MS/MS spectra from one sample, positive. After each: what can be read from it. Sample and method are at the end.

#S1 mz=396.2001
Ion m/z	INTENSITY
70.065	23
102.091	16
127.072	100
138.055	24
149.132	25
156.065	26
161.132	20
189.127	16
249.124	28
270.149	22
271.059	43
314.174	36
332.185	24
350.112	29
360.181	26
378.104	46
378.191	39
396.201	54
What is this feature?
Best ion formula, uncertain: C20H30NO7+. This ion alone may not settle the call. Retention 3.7 min.
Peak assignments: 70.065 C4H8N+; 102.091 C5H12NO+; 138.055 C7H8NO2+; 149.132 C11H17+; 156.065 C7H10NO3+; 161.132 C12H17+; 189.127 C13H17O+; 270.149 C17H20NO2+; 314.174 C19H24NO3+; 332.185 C19H26NO4+; 378.191 C20H28NO6+; 396.201 C20H30NO7+ (precursor)

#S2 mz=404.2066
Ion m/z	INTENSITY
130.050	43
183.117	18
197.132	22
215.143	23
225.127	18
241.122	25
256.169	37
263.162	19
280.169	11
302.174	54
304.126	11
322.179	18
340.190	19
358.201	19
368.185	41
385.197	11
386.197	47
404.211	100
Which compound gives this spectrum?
Formula candidates: C17H35NNaO6S+ (score 0.14, explains 86%). Neutral losses: H2O to 386.197, 2 H2O to 368.185, CH2O2 to 358.201, CH2O2 + H2O to 340.190. Small ions: 130.050 C5H8NO3+. Retention 3.9 min.

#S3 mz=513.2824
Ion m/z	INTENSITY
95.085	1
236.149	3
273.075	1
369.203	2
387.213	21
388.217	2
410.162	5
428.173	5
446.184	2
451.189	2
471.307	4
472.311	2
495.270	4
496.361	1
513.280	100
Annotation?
Best ion formula, uncertain: C28H42NaO7+. A better scan would help confirm this. Retention 5.4 min.
Peak assignments: 95.085 C7H11+; 273.075 C15H13O5+; 369.203 C21H30NaO4+; 387.213 C21H32NaO5+; 495.270 C28H40NaO6+; 513.280 C28H42NaO7+ (precursor)

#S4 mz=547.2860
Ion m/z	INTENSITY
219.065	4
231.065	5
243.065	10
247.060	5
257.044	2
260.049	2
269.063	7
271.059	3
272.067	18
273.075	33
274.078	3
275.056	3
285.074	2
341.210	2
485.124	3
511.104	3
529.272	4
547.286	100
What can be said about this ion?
Best ion formula, uncertain: C28H44NaO9+. Retention 5.4 min.
Peak assignments: 219.065 C12H11O4+; 231.065 C13H11O4+; 243.065 C14H11O4+; 247.060 C13H11O5+; 257.044 C14H9O5+; 269.063 C10H14NaO7+; 271.059 C15H11O5+; 272.067 C15H12O5+•; 273.075 C15H13O5+; 341.210 C22H29O3+; 547.286 C28H44NaO9+ (precursor)

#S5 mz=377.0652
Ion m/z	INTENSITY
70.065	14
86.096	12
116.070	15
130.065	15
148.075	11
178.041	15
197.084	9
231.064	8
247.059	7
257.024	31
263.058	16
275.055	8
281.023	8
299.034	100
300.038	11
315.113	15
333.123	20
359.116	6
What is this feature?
Best ion formula, uncertain: C15H19Cl2N2O5+. This ion alone may not settle the call. Retention 3.3 min.
Peak assignments: 70.065 C4H8N+; 86.096 C5H12N+; 116.070 C5H10NO2+; 130.065 C9H8N+; 148.075 C9H10NO+; 178.041 C10H9ClN+; 197.084 C10H14ClN2+; 231.064 C13H11O4+; 257.024 C11H11Cl2N2O+; 263.058 C13H12ClN2O2+; 281.023 C13H11Cl2N2O+; 299.034 C13H13Cl2N2O2+

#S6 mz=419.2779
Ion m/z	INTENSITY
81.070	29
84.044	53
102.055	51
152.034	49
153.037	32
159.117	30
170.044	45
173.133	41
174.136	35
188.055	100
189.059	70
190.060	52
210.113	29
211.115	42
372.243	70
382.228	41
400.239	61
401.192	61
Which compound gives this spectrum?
Best ion formula, uncertain: C25H39O5+. Some main peaks are unassigned, so the spectrum may be mixed. Retention 4.9 min.

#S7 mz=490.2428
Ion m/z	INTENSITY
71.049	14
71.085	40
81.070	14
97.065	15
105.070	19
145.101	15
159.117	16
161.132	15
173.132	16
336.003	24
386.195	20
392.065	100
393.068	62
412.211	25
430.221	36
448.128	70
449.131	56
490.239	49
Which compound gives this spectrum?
Best ion formula, uncertain: C26H36NO8+. A better scan would help confirm this. Retention 4.7 min.
Peak assignments: 71.049 C4H7O+; 71.085 C5H11+; 81.070 C6H9+; 97.065 C6H9O+; 105.070 C8H9+; 145.101 C11H13+; 159.117 C12H15+; 161.132 C12H17+; 173.132 C13H17+; 386.195 C22H28NO5+; 412.211 C24H30NO5+; 430.221 C24H32NO6+; 490.239 C26H36NO8+ (precursor)

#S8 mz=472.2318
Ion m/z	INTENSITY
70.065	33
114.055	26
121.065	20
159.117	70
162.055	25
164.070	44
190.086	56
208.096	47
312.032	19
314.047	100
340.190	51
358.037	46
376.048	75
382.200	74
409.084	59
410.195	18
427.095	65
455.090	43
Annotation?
Best ion formula, uncertain: C26H34NO7+. Retention 4.6 min.
Peak assignments: 70.065 C4H8N+; 114.055 C5H8NO2+; 121.065 C8H9O+; 159.117 C12H15+; 162.055 C9H8NO2+; 164.070 C9H10NO2+; 190.086 C11H12NO2+; 208.096 C11H14NO3+; 340.190 C21H26NO3+; 382.200 C23H28NO4+; 410.195 C24H28NO5+

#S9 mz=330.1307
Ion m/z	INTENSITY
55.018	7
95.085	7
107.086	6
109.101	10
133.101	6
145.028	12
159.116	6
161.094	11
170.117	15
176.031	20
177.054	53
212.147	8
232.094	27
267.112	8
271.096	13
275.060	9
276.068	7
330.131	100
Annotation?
C16H21NNaO5+; most likely C16H21NO5 as [M+Na]+. No structure assigned. Retention 4.0 min.
Chance of each structure for C16H21NO5 [M+Na]+: 0.20 COc1ccc(OC)c(NC(=O)C2CCCCC2C(=O)O)c1; 0.80 none of these
Peak assignments: 55.018 C3H3O+; 95.085 C7H11+; 107.086 C8H11+; 109.101 C8H13+; 133.101 C10H13+; 145.028 C9H5O2+; 159.116 C12H15+; 161.094 C9H14NaO+; 170.117 C9H16NO2+; 176.031 C7H7NNaO3+; 177.054 C10H9O3+; 232.094 C11H15NNaO3+; 271.096 C16H15O4+; 330.131 C16H21NNaO5+ (precursor)

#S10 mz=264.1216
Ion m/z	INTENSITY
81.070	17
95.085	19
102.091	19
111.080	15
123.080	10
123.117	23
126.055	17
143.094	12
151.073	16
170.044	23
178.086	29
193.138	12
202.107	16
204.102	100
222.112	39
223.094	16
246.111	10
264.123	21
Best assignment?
C14H18NO4+; most likely C14H17NO4 as [M+H]+. No structure assigned. Retention 3.2 min.
Peak assignments: 81.070 C6H9+; 95.085 C7H11+; 102.091 C5H12NO+; 111.080 C7H11O+; 123.080 C8H11O+; 123.117 C9H15+; 126.055 C6H8NO2+; 170.044 C7H8NO4+; 178.086 C10H12NO2+; 204.102 C12H14NO2+; 222.112 C12H16NO3+; 246.111 C14H16NO3+; 264.123 C14H18NO4+ (precursor)

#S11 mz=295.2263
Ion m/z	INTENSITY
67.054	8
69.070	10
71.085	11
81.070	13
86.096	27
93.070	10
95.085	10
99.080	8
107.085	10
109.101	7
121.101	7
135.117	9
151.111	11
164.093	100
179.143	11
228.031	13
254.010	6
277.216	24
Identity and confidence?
Neutral losses: H2O to 277.216. Small ions: 151.111 C10H15O+, 135.117 C10H15+, 109.101 C8H13+, 107.085 C8H11+, 99.080 C6H11O+, 95.085 C7H11+, 93.070 C7H9+, 86.096 C5H12N+, 81.070 C6H9+, 71.085 C5H11+, 69.070 C5H9+, 67.054 C5H7+. Possible markers: 86.096 (leucine or isoleucine immonium). Retention 0.8 min.

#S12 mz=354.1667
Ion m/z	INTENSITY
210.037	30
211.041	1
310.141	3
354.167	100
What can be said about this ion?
Best ion formula, uncertain: C19H25NNaO4+. This ion alone may not settle the call. Retention 4.7 min.

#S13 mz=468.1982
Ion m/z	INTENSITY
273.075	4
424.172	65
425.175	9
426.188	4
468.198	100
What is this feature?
C24H31NNaO7+; most likely C24H31NO7 as [M+Na]+. No structure assigned. Retention 3.9 min.
Peak assignments: 273.075 C15H13O5+; 424.172 C22H27NNaO6+; 426.188 C22H29NNaO6+; 468.198 C24H31NNaO7+ (precursor)

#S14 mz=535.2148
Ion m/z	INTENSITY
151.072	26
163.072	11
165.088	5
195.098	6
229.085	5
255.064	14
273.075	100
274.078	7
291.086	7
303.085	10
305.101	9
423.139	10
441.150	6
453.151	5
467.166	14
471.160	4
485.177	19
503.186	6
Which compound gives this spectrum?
Formula candidates: C26H32N4NaO7+ (score 0.08, explains 93%). Retention 3.6 min.

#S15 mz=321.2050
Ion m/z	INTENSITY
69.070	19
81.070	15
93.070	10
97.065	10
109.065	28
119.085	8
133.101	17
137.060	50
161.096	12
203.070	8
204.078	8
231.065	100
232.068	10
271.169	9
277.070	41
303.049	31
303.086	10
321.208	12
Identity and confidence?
Best ion formula, uncertain: C19H29O4+. Retention 4.9 min.

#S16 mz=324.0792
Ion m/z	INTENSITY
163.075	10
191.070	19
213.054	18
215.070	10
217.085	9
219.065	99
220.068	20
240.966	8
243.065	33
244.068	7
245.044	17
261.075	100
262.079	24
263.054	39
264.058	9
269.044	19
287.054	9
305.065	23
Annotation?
Probably not a sample metabolite as such: calcium adduct ion, CaC10H22NO6S+. Retention 3.7 min.

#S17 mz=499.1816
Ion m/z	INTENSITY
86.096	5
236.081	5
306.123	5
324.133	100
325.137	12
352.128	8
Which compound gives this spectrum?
Unassigned. Retention 4.9 min.

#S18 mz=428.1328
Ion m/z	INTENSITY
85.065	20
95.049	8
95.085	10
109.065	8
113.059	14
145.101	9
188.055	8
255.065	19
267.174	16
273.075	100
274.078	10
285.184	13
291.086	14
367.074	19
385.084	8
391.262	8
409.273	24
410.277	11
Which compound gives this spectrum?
Best ion formula, uncertain: C22H22NO8+. A better scan would help confirm this. Retention 4.6 min.
Peak assignments: 85.065 C5H9O+; 95.049 C6H7O+; 95.085 C7H11+; 109.065 C7H9O+; 113.059 C6H9O2+; 145.101 C11H13+; 188.055 C7H10NO5+; 255.065 C15H11O4+; 273.075 C15H13O5+; 291.086 C15H15O6+

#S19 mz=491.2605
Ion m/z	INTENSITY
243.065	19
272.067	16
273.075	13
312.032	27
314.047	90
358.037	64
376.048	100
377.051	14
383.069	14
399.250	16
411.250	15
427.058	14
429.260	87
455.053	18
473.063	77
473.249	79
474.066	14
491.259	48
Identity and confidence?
Best ion formula, uncertain: C25H40NaO8+. Some main peaks are unassigned, so the spectrum may be mixed. Retention 4.5 min.

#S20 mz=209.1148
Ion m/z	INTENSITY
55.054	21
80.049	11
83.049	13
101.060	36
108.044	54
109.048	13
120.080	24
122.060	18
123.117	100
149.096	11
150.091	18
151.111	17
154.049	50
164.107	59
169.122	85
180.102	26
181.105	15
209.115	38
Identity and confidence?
Small ions: 169.122 C10H17O2+, 164.107 C10H14NO+, 151.111 C10H15O+, 150.091 C9H12NO+, 149.096 C10H13O+, 123.117 C9H15+, 101.060 C5H9O2+, 83.049 C5H7O+, 55.054 C4H7+. Retention 3.9 min.

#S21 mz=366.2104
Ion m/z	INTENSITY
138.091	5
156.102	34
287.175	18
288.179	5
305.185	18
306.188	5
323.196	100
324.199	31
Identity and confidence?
Small ions: 156.102 C8H14NO2+, 138.091 C8H12NO+. Retention 4.8 min.

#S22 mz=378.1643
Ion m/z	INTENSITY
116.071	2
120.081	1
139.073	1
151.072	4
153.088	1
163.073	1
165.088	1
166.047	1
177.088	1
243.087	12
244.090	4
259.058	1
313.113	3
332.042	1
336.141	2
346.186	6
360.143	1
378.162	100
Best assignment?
Small ions: 120.081 C8H10N+, 116.071 C5H10NO2+. Retention 2.7 min.

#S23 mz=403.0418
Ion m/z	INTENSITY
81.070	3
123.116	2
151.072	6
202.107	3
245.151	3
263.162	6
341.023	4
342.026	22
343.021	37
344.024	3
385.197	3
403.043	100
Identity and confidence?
Neutral losses: C2H4O2 to 343.021. Small ions: 123.116 C9H15+, 81.070 C6H9+. Retention 3.3 min.

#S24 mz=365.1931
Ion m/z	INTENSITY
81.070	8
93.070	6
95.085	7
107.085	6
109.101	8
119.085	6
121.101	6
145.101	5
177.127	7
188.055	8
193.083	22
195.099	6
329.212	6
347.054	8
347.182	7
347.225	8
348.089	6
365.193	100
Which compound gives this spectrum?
Best ion formula, uncertain: C23H26NO3+. The selected precursor is its M+1 isotope peak. Retention 5.0 min.

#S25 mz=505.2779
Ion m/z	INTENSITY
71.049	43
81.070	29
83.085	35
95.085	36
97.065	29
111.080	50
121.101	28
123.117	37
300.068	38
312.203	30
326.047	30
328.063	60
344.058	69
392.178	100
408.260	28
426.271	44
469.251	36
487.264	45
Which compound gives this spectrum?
Best ion formula, uncertain: C28H41O8+. A better scan would help confirm this. Retention 4.5 min.

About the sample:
Organism or sample type: Alternaria
MS platform: Q Exactive
Study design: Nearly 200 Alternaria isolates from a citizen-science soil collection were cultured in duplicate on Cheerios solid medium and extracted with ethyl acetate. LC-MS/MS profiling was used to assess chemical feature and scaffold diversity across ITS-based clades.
This injection: extract: ethyl acetate; time: 3 weeks; material: fungal culture extract; method: C18 reverse phase, positive ESI, Q Exactive
Project: Chemical and Genetic Fungal Diversity
